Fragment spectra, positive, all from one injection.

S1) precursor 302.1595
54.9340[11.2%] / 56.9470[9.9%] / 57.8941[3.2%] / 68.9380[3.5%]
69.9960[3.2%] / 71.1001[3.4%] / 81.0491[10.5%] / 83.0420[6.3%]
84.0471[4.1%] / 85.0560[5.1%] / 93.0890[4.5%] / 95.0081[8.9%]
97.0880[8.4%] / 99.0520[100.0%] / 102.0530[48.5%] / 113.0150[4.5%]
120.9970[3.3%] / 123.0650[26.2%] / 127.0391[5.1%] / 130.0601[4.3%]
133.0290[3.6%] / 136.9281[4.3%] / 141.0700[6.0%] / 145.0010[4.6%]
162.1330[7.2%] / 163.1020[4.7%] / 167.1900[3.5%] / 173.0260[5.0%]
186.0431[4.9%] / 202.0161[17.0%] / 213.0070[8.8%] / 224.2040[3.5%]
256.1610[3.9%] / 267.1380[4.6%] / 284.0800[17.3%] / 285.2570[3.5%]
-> The ion is C14H24NO6+. A better scan would help confirm this. It comes off at 850 s.

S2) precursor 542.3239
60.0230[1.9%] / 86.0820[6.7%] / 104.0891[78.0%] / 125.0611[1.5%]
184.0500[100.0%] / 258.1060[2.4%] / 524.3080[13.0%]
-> Tentative composition C28H49NO7P+. A better scan would help confirm this. It comes off at 850 s.

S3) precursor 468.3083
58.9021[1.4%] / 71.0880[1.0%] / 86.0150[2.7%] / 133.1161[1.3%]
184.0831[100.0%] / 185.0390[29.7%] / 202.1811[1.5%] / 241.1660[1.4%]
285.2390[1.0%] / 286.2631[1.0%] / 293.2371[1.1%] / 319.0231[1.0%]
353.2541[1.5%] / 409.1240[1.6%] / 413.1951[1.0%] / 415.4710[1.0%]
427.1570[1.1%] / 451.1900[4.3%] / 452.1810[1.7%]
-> The ion is C22H47NO7P+. A better scan would help confirm this. It comes off at 852 s.

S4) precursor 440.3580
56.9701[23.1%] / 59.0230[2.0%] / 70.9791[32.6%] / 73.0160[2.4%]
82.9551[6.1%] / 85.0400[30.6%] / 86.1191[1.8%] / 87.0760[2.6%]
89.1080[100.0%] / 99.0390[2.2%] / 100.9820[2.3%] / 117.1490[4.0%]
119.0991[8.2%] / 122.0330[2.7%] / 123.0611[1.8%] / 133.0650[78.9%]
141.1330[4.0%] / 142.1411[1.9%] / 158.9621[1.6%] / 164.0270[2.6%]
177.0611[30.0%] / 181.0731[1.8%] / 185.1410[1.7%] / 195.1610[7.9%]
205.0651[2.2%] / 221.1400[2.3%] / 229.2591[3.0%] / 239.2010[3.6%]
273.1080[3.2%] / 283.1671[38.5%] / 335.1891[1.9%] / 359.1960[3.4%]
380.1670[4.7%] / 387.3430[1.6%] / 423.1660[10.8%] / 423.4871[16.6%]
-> The ion is C22H50NO7+. A better scan would help confirm this. Much of the strong signal is not assigned to this ion. It comes off at 851 s.

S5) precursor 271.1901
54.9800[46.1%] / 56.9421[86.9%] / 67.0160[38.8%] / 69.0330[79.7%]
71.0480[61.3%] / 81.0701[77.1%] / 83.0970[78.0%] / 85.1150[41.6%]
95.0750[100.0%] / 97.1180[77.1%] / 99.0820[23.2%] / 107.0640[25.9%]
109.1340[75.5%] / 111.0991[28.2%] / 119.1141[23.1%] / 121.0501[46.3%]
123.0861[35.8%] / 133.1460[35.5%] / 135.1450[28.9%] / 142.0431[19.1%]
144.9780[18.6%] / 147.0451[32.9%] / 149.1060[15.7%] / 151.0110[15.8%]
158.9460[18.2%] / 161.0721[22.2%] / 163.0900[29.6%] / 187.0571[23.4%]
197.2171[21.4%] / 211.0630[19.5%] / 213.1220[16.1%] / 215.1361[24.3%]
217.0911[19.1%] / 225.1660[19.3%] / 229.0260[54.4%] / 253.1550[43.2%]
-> No confident formula. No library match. It comes off at 850 s.

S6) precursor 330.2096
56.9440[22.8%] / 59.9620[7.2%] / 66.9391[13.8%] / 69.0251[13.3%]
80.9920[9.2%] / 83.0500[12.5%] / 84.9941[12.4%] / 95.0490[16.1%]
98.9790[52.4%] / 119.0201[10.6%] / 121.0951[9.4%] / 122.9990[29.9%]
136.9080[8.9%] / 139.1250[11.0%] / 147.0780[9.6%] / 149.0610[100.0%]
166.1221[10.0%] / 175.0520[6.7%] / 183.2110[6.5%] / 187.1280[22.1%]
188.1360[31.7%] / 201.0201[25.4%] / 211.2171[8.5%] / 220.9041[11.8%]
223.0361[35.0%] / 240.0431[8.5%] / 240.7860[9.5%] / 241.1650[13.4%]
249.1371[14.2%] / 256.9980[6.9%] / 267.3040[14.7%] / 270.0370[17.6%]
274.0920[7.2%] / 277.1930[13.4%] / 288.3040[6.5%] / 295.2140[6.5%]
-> No confident formula. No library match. It comes off at 852 s.

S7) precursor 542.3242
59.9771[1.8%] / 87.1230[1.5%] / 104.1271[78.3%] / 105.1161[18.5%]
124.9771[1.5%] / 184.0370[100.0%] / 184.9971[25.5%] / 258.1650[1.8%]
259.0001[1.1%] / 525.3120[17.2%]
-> Tentative composition C28H49NO7P+. A better scan would help confirm this. It comes off at 851 s.

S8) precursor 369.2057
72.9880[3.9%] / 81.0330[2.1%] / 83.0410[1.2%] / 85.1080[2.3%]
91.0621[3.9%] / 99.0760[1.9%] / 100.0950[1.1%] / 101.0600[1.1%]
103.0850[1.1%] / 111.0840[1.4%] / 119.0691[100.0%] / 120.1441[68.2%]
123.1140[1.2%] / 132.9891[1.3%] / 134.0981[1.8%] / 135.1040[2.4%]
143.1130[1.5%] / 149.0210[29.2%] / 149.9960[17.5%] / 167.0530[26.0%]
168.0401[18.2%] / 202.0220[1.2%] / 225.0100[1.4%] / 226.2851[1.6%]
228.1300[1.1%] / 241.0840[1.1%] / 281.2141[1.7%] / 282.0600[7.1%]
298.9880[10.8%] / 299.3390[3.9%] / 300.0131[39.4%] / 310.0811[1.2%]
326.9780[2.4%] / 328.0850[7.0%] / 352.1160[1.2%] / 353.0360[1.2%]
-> Tentative composition C23H29O4+. Much of the strong signal is not assigned to this ion. It comes off at 850 s.

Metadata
Organism: Homo sapiens
Acquired on: Orbitrap Eclipse
Study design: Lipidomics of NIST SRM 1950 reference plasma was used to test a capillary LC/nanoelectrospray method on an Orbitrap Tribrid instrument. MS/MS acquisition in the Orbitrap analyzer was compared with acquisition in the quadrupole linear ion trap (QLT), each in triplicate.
Run details: material: plasma (NIST SRM 1950 reference material); method: MS/MS in quadrupole linear ion trap
Dataset: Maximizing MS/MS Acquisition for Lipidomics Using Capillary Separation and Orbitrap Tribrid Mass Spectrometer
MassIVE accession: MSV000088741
